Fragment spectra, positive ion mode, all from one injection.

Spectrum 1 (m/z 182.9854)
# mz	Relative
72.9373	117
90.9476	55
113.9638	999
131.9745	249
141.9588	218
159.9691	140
Likely inorganic or metal-containing ion. It comes off at 124 s.

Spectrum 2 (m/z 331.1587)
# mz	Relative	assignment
58.0656	61	C3H8N+
87.0441	60
101.1074	999	C5H13N2+
102.1106	55
149.0599	59
158.0964	43	C11H12N+ loss of C6H11N3OS
173.1287	64
231.0585	582	C12H11N2OS+ loss of C5H12N2
232.0621	69
331.1587	282	C17H23N4OS+ (precursor)
Tentative composition C17H23N4OS+. Another ion of the same compound would help confirm this. It comes off at 126 s.

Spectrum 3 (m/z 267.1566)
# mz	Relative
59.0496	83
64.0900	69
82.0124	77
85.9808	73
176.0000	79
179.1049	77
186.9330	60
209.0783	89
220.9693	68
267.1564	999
Tentative composition C13H24NaO4+. Another ion of the same compound would help confirm this. It comes off at 126 s.

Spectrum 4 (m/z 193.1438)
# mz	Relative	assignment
57.0340	59	C3H5O+ loss of C6H16O3
59.0496	999	C3H7O+ loss of C6H14O3
89.0596	162	C4H9O2+ loss of C5H12O2
117.0912	48	C6H13O2+ loss of C3H8O2
135.0442	192
138.0663	70
141.9706	222
142.9783	120
156.9572	49
170.9731	365
Tentative composition C9H21O4+. Likely class: Organooxygen compounds. It comes off at 129 s.
Possible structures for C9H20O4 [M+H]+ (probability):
- 2-[2-(2-hydroxypropoxy)propoxy]propan-1-ol, CC(O)COC(C)COC(C)CO (0.16)
- 3-[3-(3-hydroxypropoxy)propoxy]propan-1-ol, OCCCOCCCOCCCO (0.11)
- other (0.73)

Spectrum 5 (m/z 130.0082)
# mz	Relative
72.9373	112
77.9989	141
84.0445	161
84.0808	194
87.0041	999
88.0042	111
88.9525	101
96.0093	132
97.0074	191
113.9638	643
No annotation. It comes off at 130 s.

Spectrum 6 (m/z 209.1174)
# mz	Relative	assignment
57.0339	145	C3H5O+ loss of C9H12O2
59.0496	999	C3H7O+ loss of C9H10O2
105.0334	121	C7H5O+ loss of C5H12O2
107.0855	166	C8H11+ loss of C4H6O3
117.0910	185	C6H13O2+ loss of C6H4O
135.0807	130	C9H11O+ loss of C3H6O2
149.0597	575	C9H9O2+ loss of C3H8O
149.0962	440	C10H13O+ loss of C2H4O2
155.1070	130	C9H15O2+ loss of C3H2O
209.1167	133	C12H17O3+ (precursor)
Likely formula C12H16O3 ([M+H]+, ion C12H17O3+). It comes off at 130 s.

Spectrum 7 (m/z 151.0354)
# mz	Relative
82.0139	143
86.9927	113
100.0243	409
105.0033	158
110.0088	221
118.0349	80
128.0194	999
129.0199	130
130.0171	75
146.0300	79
Reads as magnesium adduct ion (MgC5H7N2O2+). It comes off at 131 s.

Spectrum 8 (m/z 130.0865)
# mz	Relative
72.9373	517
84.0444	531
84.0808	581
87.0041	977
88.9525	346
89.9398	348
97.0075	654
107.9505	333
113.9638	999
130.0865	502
Likely formula C6H11NO2 ([M+H]+, ion C6H12NO2+). Much of the strong signal is not assigned to this ion. It comes off at 132 s.

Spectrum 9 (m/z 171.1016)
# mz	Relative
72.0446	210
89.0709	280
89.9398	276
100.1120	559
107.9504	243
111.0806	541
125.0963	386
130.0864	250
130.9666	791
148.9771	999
Likely formula C9H14O3 ([M+H]+, ion C9H15O3+). Much of the strong signal is not assigned to this ion. It comes off at 132 s.

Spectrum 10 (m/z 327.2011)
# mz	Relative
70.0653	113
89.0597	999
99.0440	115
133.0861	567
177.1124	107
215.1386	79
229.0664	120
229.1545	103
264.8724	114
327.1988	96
Small ions: 133.0861 C6H13O3+, 99.0440 C5H7O2+, 89.0597 C4H9O2+, 70.0653 C4H8N+. Often a marker: 133.0861 (polyethylene glycol unit), 89.0597 (polyethylene glycol unit); isomers are possible. It comes off at 134 s.

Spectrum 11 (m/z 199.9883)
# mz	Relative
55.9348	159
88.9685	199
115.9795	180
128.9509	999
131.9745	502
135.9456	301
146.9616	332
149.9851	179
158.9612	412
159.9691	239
Likely inorganic or metal-containing ion. It comes off at 135 s.

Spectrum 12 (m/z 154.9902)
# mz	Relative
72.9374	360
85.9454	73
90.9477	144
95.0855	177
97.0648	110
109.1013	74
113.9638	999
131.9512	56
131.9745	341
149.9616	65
Likely inorganic or metal-containing ion. It comes off at 135 s.

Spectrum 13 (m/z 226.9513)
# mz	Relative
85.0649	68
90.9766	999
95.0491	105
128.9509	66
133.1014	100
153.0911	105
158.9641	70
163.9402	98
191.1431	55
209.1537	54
Reads as salt cluster ion (C3HO4F3Na3+). This scan alone may not settle the call. It comes off at 136 s.

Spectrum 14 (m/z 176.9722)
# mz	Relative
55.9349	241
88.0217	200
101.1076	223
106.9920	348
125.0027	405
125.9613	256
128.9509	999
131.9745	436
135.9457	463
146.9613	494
Likely inorganic or metal-containing ion. It comes off at 138 s.

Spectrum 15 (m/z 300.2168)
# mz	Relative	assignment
81.0699	49	C6H9+
86.0965	999	C5H12N+
89.0597	73
123.1169	197	C9H15+ loss of C7H15NO4
300.2168	647	C16H30NO4+ (precursor)
Likely formula C16H29NO4 ([M+H]+, ion C16H30NO4+). It comes off at 138 s.
Possible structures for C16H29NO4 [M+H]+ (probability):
- CCN1C(C)(C)CC(OC(=O)CCC(=O)OC)CC1(C)C (0.31)
- CCN1C(C)(C)CC(OC(=O)CCCC(=O)O)CC1(C)C (in silico) (0.10)
- other (0.59)

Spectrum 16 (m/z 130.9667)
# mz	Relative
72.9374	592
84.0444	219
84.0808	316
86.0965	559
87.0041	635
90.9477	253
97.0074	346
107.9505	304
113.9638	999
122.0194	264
Reads as iron adduct ion (FeC2H5NO2+). It comes off at 138 s.

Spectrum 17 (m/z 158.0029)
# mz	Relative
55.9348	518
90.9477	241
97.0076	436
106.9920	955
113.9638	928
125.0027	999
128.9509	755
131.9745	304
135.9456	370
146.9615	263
Reads as iron adduct ion (FeC5H10O2+). This scan alone may not settle the call. It comes off at 139 s.

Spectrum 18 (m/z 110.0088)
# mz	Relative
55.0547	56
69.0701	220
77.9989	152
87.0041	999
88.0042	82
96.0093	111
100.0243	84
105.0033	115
Reads as magnesium adduct ion (MgC3H4NO2+). It comes off at 139 s.

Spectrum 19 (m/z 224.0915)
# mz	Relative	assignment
113.9638	205
122.0601	192	C7H8NO+ loss of C4H6O3
141.9587	307
155.9747	127
159.9692	159
164.0705	999	C9H10NO2+ loss of C2H4O2
165.0741	96
177.9565	86
182.0814	339	C9H12NO3+ loss of C2H2O
200.9726	149
Likely formula C11H13NO4 ([M+H]+, ion C11H14NO4+). This scan alone may not settle the call. It comes off at 141 s.

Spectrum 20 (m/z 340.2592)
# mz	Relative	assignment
69.0701	54	C5H9+
96.0807	233	C6H10N+
113.1074	116	C6H13N2+
114.0914	184	C6H12NO+
209.0790	73
209.1647	433	C12H21N2O+ loss of C6H13NO2
227.1750	201	C12H23N2O2+ loss of C6H11NO
322.2485	999	C18H32N3O2+ loss of H2O
323.2522	215
340.2592	916	C18H34N3O3+ (precursor)
Likely O=C1CCCCCNC(=O)CCCCCNC(=O)CCCCCN1 (C18H33N3O3, [M+H]+). Likely class: Lactams. It comes off at 143 s.
Possible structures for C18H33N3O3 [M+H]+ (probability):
- O=C1CCCCCNC(=O)CCCCCNC(=O)CCCCCN1 (0.73)
- other (0.27)

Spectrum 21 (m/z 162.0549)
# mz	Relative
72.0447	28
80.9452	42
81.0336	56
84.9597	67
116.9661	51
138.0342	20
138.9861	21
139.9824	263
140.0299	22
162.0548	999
Tentative composition C9H8NO2+. It comes off at 143 s.

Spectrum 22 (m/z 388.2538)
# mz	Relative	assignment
87.0441	41	C4H7O2+
89.0597	999	C4H9O2+
90.0630	45
133.0861	597	C6H13O3+
177.1122	135	C8H17O4+
371.2274	158	C16H35O9+ loss of NH3
Likely Octaethylene glycol, OCCOCCOCCOCCOCCOCCOCCOCCO (C16H34O9, [M+NH4]+). It comes off at 143 s.
Possible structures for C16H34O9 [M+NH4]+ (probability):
- Octaethylene glycol, OCCOCCOCCOCCOCCOCCOCCOCCO (0.90)
- other (0.10)

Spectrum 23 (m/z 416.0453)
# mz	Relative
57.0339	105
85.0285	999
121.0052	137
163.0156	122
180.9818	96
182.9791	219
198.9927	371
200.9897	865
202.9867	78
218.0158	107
Tentative composition C12H23Cl3NO8+. What was isolated is the M+2 isotope of that ion. It comes off at 144 s.

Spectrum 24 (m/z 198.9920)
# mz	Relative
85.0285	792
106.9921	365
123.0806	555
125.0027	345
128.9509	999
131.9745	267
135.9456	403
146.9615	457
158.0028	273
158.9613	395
Tentative composition C10H5ClNaO+. Another ion of the same compound would help confirm this. Much of the strong signal is not assigned to this ion. It comes off at 145 s.

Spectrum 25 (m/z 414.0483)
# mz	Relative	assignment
57.0339	110	C3H5O+
85.0285	967	C4H5O2+
121.0052	198	C4H6ClO2+
145.0052	107	C6H6ClO2+
163.0156	204	C6H8ClO3+
180.9818	273	C6H7Cl2O2+
198.9927	999	C6H9Cl2O3+
200.9897	346
216.0188	138	C6H12Cl2NO3+ loss of C6H11ClO5
216.0632	98	C6H15ClNO5+ loss of C6H8Cl2O3
Likely Sucralose, OCC1OC(OC2(CCl)OC(CCl)C(O)C2O)C(O)C(O)C1Cl or a close isomer (C12H19Cl3O8, [M+NH4]+). Likely class: Organooxygen compounds. It comes off at 145 s.
Possible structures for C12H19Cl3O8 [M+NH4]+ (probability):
- Sucralose, OCC1OC(OC2(CCl)OC(CCl)C(O)C2O)C(O)C(O)C1Cl (0.46)
- OCC1OC(CCl)(OC2OC(CCl)C(Cl)C(O)C2O)C(O)C1O (0.08)
- OC1C(CCl)OC(OC2(CCl)OC(CCl)C(O)C2O)C(O)C1O (0.06)
- OCC1(OC2OC(CCl)C(Cl)C(O)C2O)OC(CCl)C(O)C1O (0.05)
- other (0.35)

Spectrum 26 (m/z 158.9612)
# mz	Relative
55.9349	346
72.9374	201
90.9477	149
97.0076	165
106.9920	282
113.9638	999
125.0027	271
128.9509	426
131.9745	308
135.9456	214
Likely inorganic or metal-containing ion. It comes off at 146 s.

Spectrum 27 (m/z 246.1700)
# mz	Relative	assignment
123.0807	169	C8H11O+ loss of C4H13NO3
124.0871	999
133.1014	888	C10H13+ loss of C2H11NO4
147.1171	151	C11H15+ loss of CH9NO4
151.1118	355	C10H15O+ loss of C2H9NO3
155.0702	144
175.1118	116	C12H15O+ loss of H9NO3
193.1224	421	C12H17O2+ loss of 2 H2O + NH3
211.1331	307	C12H19O3+ loss of H2O + NH3
224.9270	160
Likely formula C12H20O4 ([M+NH4]+, ion C12H24NO4+). It comes off at 147 s.
Possible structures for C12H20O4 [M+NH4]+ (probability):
- 11-hydroxy-9,10-dihydrojasmonic acid, CC(O)CCCC1C(=O)CCC1CC(=O)O (0.18)
- 12-hydroxy-9,10-dihydrojasmonic acid, O=C(O)CC1CCC(=O)C1CCCCCO (0.03)
- other (0.79)

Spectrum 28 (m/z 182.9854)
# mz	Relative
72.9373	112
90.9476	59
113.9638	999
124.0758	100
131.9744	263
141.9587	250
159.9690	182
Likely inorganic or metal-containing ion. It comes off at 148 s.

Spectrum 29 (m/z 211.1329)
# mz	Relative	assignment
88.0756	204
92.0164	276
107.0856	179	C8H11+ loss of C4H8O3
109.0648	192	C7H9O+ loss of C5H10O2
133.1014	999	C10H13+ loss of C2H6O3
147.1169	282	C11H15+ loss of CH2O2 + H2O
149.0598	233	C9H9O2+ loss of C3H10O
151.1118	599	C10H15O+ loss of C2H4O2
193.1225	185	C12H17O2+ loss of H2O
211.1323	366	C12H19O3+ (precursor)
Likely Jasmonic acid, CCC=CCC1C(=O)CCC1CC(=O)O (C12H18O3, [M+H]+). It comes off at 148 s.
Possible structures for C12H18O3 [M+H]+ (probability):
- Jasmonic acid, CCC=CCC1C(=O)CCC1CC(=O)O (0.79)
- other (0.21)

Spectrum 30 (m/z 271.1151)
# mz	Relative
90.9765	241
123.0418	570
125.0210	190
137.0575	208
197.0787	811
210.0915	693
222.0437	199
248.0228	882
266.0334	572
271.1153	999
Unknown. It comes off at 149 s.

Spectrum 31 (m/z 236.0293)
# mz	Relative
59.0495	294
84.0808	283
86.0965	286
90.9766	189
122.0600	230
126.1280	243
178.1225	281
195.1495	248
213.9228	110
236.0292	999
Ranked ion formulas (unconfirmed): C5H12NNaO6P+, score 0.10. It comes off at 149 s.

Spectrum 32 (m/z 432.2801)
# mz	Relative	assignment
87.0441	48	C4H7O2+
89.0597	999	C4H9O2+
90.0630	46
133.0861	574	C6H13O3+
177.1122	113	C8H17O4+
415.2536	70	C18H39O10+ loss of NH3
Likely Nonaethylene glycol, OCCOCCOCCOCCOCCOCCOCCOCCOCCO (C18H38O10, [M+NH4]+). Likely class: Organooxygen compounds. It comes off at 150 s.
Possible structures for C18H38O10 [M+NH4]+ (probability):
- Nonaethylene glycol, OCCOCCOCCOCCOCCOCCOCCOCCOCCO (0.88)
- other (0.12)

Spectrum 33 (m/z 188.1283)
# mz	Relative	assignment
83.0856	171	C6H11+ loss of C3H7NO3
97.1011	232	C7H13+ loss of C2H5NO3
107.0855	320	C8H11+ loss of CH7NO3
111.0805	434	C7H11O+ loss of C2H7NO2
125.0962	697	C8H13O+ loss of CH5NO2
135.0806	181	C9H11O+ loss of 2 H2O + NH3
138.0916	216	C8H12NO+ loss of CH6O2
142.1229	165	C8H16NO+ loss of CH2O2
153.0910	424	C9H13O2+ loss of H2O + NH3
170.1175	999	C9H16NO2+ loss of H2O
Tentatively 9-amino-9-oxononanoic acid, NC(=O)CCCCCCCC(=O)O (C9H17NO3, [M+H]+). Likely class: Fatty Acyls. It comes off at 150 s.
Possible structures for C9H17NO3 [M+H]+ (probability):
- 9-amino-9-oxononanoic acid, NC(=O)CCCCCCCC(=O)O (0.50)
- 8-amino-7-oxononanoic acid, CC(N)C(=O)CCCCCC(=O)O (0.07)
- 8-amino-2-methyl-8-oxooctanoic acid, CC(CCCCCC(N)=O)C(=O)O (0.05)
- other (0.38)

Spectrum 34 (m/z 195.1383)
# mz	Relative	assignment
89.0597	726
107.0856	287	C8H11+ loss of C4H8O2
113.9637	305
125.9643	237
131.9511	424
135.1170	999	C10H15+ loss of C2H4O2
149.9614	476
172.9774	342
177.1276	433	C12H17O+ loss of H2O
195.1381	322	C12H19O2+ (precursor)
Tentative composition C12H19O2+. This scan alone may not settle the call. It comes off at 152 s.

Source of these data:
Source: Homo sapiens
Mass spectrometer: Q Exactive
Method: positive mode, Q Exactive
Material: stool
Clinical group: schizophrenia
Study: Schizophrenia and aging study
Tags: Metabolomics, Stool, LC/MS
